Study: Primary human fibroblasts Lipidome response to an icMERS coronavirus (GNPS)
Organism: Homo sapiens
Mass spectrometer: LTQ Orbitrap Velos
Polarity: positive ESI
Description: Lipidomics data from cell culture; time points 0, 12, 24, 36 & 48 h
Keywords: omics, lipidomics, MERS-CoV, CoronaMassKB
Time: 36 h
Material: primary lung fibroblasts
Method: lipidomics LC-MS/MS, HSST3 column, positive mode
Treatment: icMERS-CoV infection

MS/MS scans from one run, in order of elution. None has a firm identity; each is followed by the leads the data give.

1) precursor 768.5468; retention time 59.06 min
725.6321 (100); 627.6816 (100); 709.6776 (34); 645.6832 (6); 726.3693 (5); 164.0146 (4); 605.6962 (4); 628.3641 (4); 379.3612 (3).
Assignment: Ion formula C41H80NNaO8P+; adduct and structure open. A better scan would help confirm this. Some main peaks are unassigned, so the spectrum may be mixed.

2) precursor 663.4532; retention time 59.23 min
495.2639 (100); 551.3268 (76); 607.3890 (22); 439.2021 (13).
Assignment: Likely Tris(2,4-di-tert-butylphenyl)phosphate, CC(C)(C)c1ccc(OP(=O)(Oc2ccc(C(C)(C)C)cc2C(C)(C)C)Oc2ccc(C(C)(C)C)cc2C(C)(C)C)c(C(C)(C)C)c1 or a close isomer (C42H63O4P, [M+H]+).
Structure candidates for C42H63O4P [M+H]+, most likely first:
  Tris(2,4-di-tert-butylphenyl)phosphate, CC(C)(C)c1ccc(OP(=O)(Oc2ccc(C(C)(C)C)cc2C(C)(C)C)Oc2ccc(C(C)(C)C)cc2C(C)(C)C)c(C(C)(C)C)c1: 0.40
  tris(3,5-ditert-butylphenyl) phosphate, CC(C)(C)c1cc(OP(=O)(Oc2cc(C(C)(C)C)cc(C(C)(C)C)c2)Oc2cc(C(C)(C)C)cc(C(C)(C)C)c2)cc(C(C)(C)C)c1: 0.04
  other: 0.56
Peaks:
  607.3890 C38H56O4P+ (loss of C4H8)
  551.3268 C34H48O4P+
  495.2639 C30H40O4P+
  439.2021 C26H32O4P+

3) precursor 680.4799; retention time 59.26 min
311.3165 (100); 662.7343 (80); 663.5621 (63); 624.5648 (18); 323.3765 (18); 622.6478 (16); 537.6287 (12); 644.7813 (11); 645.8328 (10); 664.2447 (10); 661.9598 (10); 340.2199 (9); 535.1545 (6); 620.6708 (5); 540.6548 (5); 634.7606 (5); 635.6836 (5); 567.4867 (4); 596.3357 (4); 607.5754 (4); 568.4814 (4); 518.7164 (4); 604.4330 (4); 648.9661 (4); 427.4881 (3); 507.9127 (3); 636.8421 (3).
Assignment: Ion formula C42H67NO4P+; adduct and structure open. Another ion of the same compound would help confirm this. Some main peaks are unassigned, so the spectrum may be mixed.

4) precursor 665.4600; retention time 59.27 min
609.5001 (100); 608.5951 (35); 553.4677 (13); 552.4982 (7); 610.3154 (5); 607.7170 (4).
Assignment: Tentative composition C42H64O4P+. What was isolated is the M+2 isotope of that ion.

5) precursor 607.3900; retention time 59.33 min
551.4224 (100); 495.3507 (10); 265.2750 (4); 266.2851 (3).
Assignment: Tentative composition C38H56O4P+. A better scan would help confirm this. Some main peaks are unassigned, so the spectrum may be mixed.

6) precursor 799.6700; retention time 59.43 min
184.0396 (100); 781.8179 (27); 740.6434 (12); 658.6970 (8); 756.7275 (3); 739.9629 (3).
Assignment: Probably PE-Cer 44:2;O2, C46H91N2O6P, as [M+H]+. A better scan would help confirm this.
Peaks:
  184.0396 C11H6NO2+

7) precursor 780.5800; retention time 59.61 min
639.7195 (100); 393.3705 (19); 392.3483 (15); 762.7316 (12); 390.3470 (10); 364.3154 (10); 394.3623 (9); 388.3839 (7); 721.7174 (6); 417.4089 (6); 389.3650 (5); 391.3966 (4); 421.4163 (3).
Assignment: Tentative composition C45H81NO7P+. What was isolated is the M+2 isotope of that ion.

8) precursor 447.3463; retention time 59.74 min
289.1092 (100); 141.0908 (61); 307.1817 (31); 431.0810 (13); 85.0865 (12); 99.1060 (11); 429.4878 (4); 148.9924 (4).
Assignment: Tentative composition C28H47O4+. A better scan would help confirm this. Some main peaks are unassigned, so the spectrum may be mixed.

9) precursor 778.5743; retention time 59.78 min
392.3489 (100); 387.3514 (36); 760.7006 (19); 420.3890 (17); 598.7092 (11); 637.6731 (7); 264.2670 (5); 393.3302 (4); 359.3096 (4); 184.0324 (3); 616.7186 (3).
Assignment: Ion formula C45H81NO7P+; adduct and structure open. Class: Glycerophospholipids. A better scan would help confirm this.
Peaks:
  392.3489 C25H46NO2+
  264.2670 C18H34N+

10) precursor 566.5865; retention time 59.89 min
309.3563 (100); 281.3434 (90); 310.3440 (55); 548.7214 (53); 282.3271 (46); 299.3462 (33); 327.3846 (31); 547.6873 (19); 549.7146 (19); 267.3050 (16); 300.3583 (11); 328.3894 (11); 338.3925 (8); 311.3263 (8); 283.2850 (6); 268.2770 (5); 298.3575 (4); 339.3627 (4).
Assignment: Ion formula C37H76NO2+; adduct and structure open. A better scan would help confirm this.

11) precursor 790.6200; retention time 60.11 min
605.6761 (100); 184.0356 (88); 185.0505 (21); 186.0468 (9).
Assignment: Tentative composition C47H84NO8+. A better scan would help confirm this. Some main peaks are unassigned, so the spectrum may be mixed.

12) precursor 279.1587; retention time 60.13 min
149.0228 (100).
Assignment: Ion C16H23O4+, likely [M+H]+ of C16H22O4; structure open. Class: Benzene and substituted derivatives.
Structure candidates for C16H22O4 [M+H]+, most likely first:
  Dibutyl phthalate, CCCCOC(=O)c1ccccc1C(=O)OCCCC: 0.30
  Diisobutyl phthalate, CC(C)COC(=O)c1ccccc1C(=O)OCC(C)C: 0.11
  MEHP, CCCCC(CC)COC(=O)c1ccccc1C(=O)O: 0.07
  Octyl hydrogen phthalate, CCCCCCCCOC(=O)c1ccccc1C(=O)O: 0.05
  other: 0.47
Peaks:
  149.0228 C8H5O3+

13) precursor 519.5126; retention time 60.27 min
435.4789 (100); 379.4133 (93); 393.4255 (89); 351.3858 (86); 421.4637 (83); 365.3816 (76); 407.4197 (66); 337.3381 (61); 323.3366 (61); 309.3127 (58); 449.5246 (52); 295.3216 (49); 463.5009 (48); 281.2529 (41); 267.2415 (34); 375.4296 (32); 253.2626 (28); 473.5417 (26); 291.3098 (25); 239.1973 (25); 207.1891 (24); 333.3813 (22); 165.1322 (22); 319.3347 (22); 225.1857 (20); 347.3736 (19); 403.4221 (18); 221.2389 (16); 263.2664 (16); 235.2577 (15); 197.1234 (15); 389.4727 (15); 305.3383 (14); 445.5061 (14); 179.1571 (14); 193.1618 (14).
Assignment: Tentative composition C35H67O2+. A better scan would help confirm this. Some main peaks are unassigned, so the spectrum may be mixed.

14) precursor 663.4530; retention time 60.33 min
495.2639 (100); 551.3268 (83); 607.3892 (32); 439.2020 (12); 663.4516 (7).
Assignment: Likely Tris(2,4-di-tert-butylphenyl)phosphate, CC(C)(C)c1ccc(OP(=O)(Oc2ccc(C(C)(C)C)cc2C(C)(C)C)Oc2ccc(C(C)(C)C)cc2C(C)(C)C)c(C(C)(C)C)c1 or a close isomer (C42H63O4P, [M+H]+).
Structure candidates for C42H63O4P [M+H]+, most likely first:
  Tris(2,4-di-tert-butylphenyl)phosphate, CC(C)(C)c1ccc(OP(=O)(Oc2ccc(C(C)(C)C)cc2C(C)(C)C)Oc2ccc(C(C)(C)C)cc2C(C)(C)C)c(C(C)(C)C)c1: 0.40
  tris(3,5-ditert-butylphenyl) phosphate, CC(C)(C)c1cc(OP(=O)(Oc2cc(C(C)(C)C)cc(C(C)(C)C)c2)Oc2cc(C(C)(C)C)cc(C(C)(C)C)c2)cc(C(C)(C)C)c1: 0.04
  other: 0.56
Peaks:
  663.4516 precursor
  607.3892 C38H56O4P+ (loss of C4H8)
  551.3268 C34H48O4P+
  495.2639 C30H40O4P+
  439.2020 C26H32O4P+

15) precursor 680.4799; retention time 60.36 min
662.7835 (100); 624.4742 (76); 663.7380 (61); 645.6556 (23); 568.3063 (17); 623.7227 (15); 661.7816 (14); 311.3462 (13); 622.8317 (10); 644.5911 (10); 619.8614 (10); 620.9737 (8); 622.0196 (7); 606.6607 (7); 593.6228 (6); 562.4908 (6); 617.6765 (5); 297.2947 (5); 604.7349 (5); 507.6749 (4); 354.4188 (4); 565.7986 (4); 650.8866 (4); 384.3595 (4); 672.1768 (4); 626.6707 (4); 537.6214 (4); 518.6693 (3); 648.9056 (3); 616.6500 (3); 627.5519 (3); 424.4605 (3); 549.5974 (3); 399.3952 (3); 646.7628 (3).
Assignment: Tentative composition C42H67NO4P+. Another ion of the same compound would help confirm this. Some main peaks are unassigned, so the spectrum may be mixed.

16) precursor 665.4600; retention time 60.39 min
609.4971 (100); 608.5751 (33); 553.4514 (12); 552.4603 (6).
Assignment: Tentative composition C42H64O4P+. What was isolated is the M+2 isotope of that ion.
